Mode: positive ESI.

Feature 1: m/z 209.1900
209.1901 [100] = C14H25O+ precursor
191.1795 [28] = C14H23+ (H2O lost)
191.1429 [21]
153.1273 [18] = C10H17O+ (C4H8 lost)
153.0909 [33]
149.1325 [23] = C11H17+ (C3H8O lost)
135.1170 [28] = C10H15+ (C4H10O lost)
121.1011 [22] = C9H13+ (C5H12O lost)
109.1011 [19] = C8H13+
107.0855 [17] = C8H11+
Result: Composition C14H25O+; not identified further. RT = 586 s

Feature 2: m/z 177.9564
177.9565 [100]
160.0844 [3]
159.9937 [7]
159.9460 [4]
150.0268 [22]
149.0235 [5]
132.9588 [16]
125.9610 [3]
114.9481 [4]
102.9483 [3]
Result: Probably not a sample metabolite as such: iron adduct ion, FeC3H6O5+. RT = 588 s

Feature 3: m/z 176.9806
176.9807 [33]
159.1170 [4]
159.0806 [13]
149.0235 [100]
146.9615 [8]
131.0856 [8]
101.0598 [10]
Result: Formula: undetermined. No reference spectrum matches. RT = 591 s

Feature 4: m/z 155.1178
137.1326 [16]
137.0963 [39]
119.0857 [15]
109.1013 [100]
95.0856 [70] = C7H11+ (CH4N2O lost)
93.0700 [15] = C7H9+ (CH6N2O lost)
86.0601 [26] = C4H8NO+ (C4H7N lost)
81.0700 [38] = C6H9+ (C2H6N2O lost)
67.0544 [34] = C5H7+ (C3H8N2O lost)
58.0654 [22] = C3H8N+ (C5H7NO lost)
Result: Ion C8H15N2O+, likely [M+H]+ of C8H14N2O; structure open. RT = 592 s

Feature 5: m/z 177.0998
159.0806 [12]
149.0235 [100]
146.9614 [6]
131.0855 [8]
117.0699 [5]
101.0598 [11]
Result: Composition C8H14N2NaO+; not identified further. This ion alone may not settle the call. Much of the strong signal is not assigned to this ion. RT = 593 s

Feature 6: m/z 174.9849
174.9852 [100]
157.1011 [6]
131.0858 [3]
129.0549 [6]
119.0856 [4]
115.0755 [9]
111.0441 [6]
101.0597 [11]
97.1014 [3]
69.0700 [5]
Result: Formula: undetermined. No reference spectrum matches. RT = 596 s

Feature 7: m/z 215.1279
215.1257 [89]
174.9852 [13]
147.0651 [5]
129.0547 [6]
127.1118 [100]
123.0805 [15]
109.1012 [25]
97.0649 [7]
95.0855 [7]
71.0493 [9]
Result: Ranked ion formulas (unconfirmed): C11H19O4+ (90% of fragment height). Assuming C11H19O4+: main product ions: 147.0651 C6H11O4+, 129.0547 C6H9O3+, 127.1118 C8H15O+, 123.0805 C8H11O+, 109.1012 C8H13+, 97.0649 C6H9O+, 95.0855 C7H11+, 71.0493 C4H7O+. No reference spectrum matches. RT = 597 s

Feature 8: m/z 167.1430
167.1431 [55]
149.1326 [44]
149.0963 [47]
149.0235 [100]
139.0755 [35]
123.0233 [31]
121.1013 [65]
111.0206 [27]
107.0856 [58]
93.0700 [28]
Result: Composition C11H19O+; not identified further. RT = 600 s

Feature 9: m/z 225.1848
225.1850 [100] = C14H25O2+ precursor
207.1745 [17] = C14H23O+ (H2O lost)
155.0703 [24]
149.0964 [22]
127.1119 [14] = C8H15O+ (C6H10O lost)
119.0492 [23]
109.1012 [21] = C8H13+
105.0336 [14]
95.0856 [14] = C7H11+
57.0702 [20] = C4H9+
Result: Composition C14H25O2+; not identified further. RT = 604 s

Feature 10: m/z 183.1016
183.1012 [9] = C10H15O3+ precursor
165.0912 [9] = C10H13O2+ (H2O lost)
137.1327 [8]
123.1169 [11]
123.0805 [10] = C8H11O+ (C2H4O2 lost)
109.1013 [9] = C8H13+ (C2H2O3 lost)
105.0336 [100] = C7H5O+ (C3H10O2 lost)
98.9842 [8]
95.0856 [13] = C7H11+ (C3H4O3 lost)
81.0700 [8] = C6H9+
Result: Ion C10H15O3+, likely [M+H]+ of C10H14O3; structure open. RT = 605 s

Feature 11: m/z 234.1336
218.1988 [8]
191.8854 [8]
180.1102 [21]
159.1460 [7]
159.0652 [100] = C7H11O4+ (C3H9NO lost)
151.9762 [8]
117.1209 [8]
101.0596 [9] = C5H9O2+
57.0701 [8] = C4H9+
Result: Ion C10H20NO5+, likely [M+NH4]+ of C10H16O5; structure open. RT = 606 s.
Structure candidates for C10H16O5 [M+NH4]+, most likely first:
- (2-acetyloxy-3-prop-2-enoxypropyl) acetate, C=CCOCC(COC(C)=O)OC(C)=O, p=0.16
- none of these, p=0.84

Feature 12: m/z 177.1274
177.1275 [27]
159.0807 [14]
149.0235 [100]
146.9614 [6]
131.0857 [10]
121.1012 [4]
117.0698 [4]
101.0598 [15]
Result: Ion formula probably C12H17O+. May be an in-source fragment. Much of the strong signal is not assigned to this ion. RT = 609 s

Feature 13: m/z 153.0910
153.0912 [50] = C9H13O2+ precursor
135.1169 [50]
125.0599 [87] = C7H9O2+ (C2H4 lost)
121.0285 [32]
111.0441 [100] = C6H7O2+ (C3H6 lost)
109.1013 [45] = C8H13+ (CO2 lost)
107.0856 [45] = C8H11+ (CH2O2 lost)
97.0649 [32] = C6H9O+ (C3H4O lost)
95.0856 [22] = C7H11+ (C2H2O2 lost)
93.0700 [27] = C7H9+ (C2H4O2 lost)
Result: Composition C9H13O2+; not identified further. A better scan would help confirm this. RT = 610 s

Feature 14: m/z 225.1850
225.1851 [100] = C14H25O2+ precursor
207.1378 [13]
155.0704 [25]
149.0961 [19]
127.1118 [15] = C8H15O+ (C6H10O lost)
119.0493 [26]
109.1012 [19] = C8H13+
95.0855 [15] = C7H11+
81.0699 [13] = C6H9+
57.0702 [19] = C4H9+
Result: Composition C14H25O2+; not identified further. RT = 630 s

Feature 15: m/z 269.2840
246.0669 [75]
125.1330 [48] = C9H17+
111.1171 [67] = C8H15+
109.1014 [49] = C8H13+
97.1013 [75] = C7H13+
85.1012 [46] = C6H13+
83.0857 [93] = C6H11+
71.0857 [86] = C5H11+
69.0701 [99] = C5H9+
57.0702 [100] = C4H9+
Result: Tentatively the lipid FOH 18:1 (C18H36O, [M+H]+). RT = 635 s

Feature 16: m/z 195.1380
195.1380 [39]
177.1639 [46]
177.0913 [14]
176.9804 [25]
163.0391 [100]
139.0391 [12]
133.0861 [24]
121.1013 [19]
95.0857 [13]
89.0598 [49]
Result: Ion C12H19O2+, likely [M+H]+ of C12H18O2; structure open. RT = 635 s

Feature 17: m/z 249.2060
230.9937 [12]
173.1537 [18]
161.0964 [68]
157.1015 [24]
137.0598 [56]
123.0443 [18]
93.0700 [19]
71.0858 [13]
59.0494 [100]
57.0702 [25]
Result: Ion C13H29O4+, likely [M+H]+ of C13H28O4; structure open. RT = 647 s

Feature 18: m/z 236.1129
221.1555 [7]
218.1984 [8]
216.0439 [5]
180.1102 [20]
179.1066 [7]
166.0739 [5]
159.0653 [100] = C7H11O4+ (C2H7NO2 lost)
150.0130 [6]
101.0598 [13] = C5H9O2+
57.0701 [6] = C4H9+
Result: Tentatively triacetin, CC(=O)OCC(COC(C)=O)OC(C)=O or a related isomer (C9H14O6, [M+NH4]+). RT = 648 s.
Structure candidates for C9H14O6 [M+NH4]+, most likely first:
- triacetin, CC(=O)OCC(COC(C)=O)OC(C)=O, p=0.38
- 1,1-diacetyloxypropan-2-yl acetate, CC(=O)OC(C)C(OC(C)=O)OC(C)=O, p=0.08
- none of these, p=0.54

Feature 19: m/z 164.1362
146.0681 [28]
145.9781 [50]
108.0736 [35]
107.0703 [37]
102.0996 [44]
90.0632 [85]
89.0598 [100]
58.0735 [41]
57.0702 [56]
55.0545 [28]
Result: Precursor loses C4H8 to 108.0736. Formula: undetermined. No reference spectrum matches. RT = 650 s

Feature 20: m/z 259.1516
259.1518 [100] = C11H24NaO5+ precursor
221.2167 [7]
203.1283 [6] = C10H19O4+ (CH5NaO lost)
189.1275 [8]
185.1174 [9] = C10H17O3+ (CH7NaO2 lost)
175.1119 [10]
147.0652 [21] = C6H11O4+
129.0547 [24] = C6H9O3+
111.0440 [22] = C6H7O2+
101.0597 [11] = C5H9O2+
Result: Ion C11H24NaO5+, likely [M+Na]+ of C11H24O5; structure open. This ion alone may not settle the call. RT = 666 s

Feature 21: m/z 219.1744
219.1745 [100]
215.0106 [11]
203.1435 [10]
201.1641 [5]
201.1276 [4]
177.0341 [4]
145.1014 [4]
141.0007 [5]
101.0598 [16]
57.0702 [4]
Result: Composition C15H23O+; not identified further. RT = 668 s

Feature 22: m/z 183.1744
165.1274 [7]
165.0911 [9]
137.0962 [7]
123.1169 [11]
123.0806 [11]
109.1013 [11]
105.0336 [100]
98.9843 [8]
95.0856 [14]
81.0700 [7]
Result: Ion C12H23O+, likely [M+H]+ of C12H22O; structure open. Much of the strong signal is not assigned to this ion. RT = 678 s

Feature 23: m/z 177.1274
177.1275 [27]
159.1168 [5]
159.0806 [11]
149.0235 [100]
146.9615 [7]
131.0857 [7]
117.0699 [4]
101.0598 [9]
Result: Composition C12H17O+; not identified further. This ion alone may not settle the call. Much of the strong signal is not assigned to this ion. RT = 678 s

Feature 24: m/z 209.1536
209.1538 [100] = C13H21O2+ precursor
191.1794 [22]
191.1435 [15] = C13H19O+ (H2O lost)
153.1275 [13] = C10H17O+ (C3H4O lost)
153.0909 [16] = C9H13O2+ (C4H8 lost)
149.1326 [19] = C11H17+ (C2H4O2 lost)
135.1169 [22] = C10H15+ (C3H6O2 lost)
121.1010 [17] = C9H13+ (C4H8O2 lost)
109.1012 [13] = C8H13+
95.0853 [16] = C7H11+
Result: Composition C13H21O2+; not identified further. RT = 680 s

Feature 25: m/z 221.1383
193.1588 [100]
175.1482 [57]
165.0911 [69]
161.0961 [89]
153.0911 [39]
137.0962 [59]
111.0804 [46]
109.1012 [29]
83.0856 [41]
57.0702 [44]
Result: By mass alone: 83.0856 C6H11+, 57.0702 C4H9+. Formula: undetermined. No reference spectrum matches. RT = 682 s

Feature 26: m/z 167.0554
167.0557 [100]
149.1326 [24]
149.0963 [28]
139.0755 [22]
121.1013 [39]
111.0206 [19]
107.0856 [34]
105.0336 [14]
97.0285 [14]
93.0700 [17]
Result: Formula: undetermined. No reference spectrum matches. RT = 684 s

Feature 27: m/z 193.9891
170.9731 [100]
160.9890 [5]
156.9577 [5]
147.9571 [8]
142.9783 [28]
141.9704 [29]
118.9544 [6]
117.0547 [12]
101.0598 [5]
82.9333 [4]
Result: Likely inorganic or metal-containing ion. RT = 685 s

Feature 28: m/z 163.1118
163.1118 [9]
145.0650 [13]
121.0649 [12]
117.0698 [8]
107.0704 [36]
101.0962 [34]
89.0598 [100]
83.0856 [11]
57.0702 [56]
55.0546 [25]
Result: Composition C11H15O+; not identified further. RT = 696 s

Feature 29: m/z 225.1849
225.1850 [100] = C14H25O2+ precursor
207.1748 [15] = C14H23O+ (H2O lost)
155.0702 [19]
149.0963 [18]
127.1117 [10] = C8H15O+ (C6H10O lost)
121.0650 [10] = C8H9O+
119.0492 [17]
109.1013 [14] = C8H13+
105.0336 [10]
95.0855 [13] = C7H11+
Result: Composition C14H25O2+; not identified further. RT = 701 s

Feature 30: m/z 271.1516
271.1518 [100] = C12H24NaO5+ precursor
229.2163 [12]
147.0807 [2] = C10H11O+
131.1068 [2] = C7H15O2+
117.0911 [4] = C6H13O2+
103.0754 [3] = C5H11O2+
85.1013 [2] = C6H13+
83.0856 [2] = C6H11+
71.0857 [3] = C5H11+
57.0702 [4] = C4H9+
Result: Ion C12H24NaO5+, likely [M+Na]+ of C12H24O5; structure open. Class: Organooxygen compounds. This ion alone may not settle the call. RT = 716 s

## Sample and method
MS platform: Q Exactive HF
Sample metadata: method: positive mode LC-MS/MS, Q Exactive HF; run type: blank
Data set: DOM Interlab-LCMS 2021 - Lab24
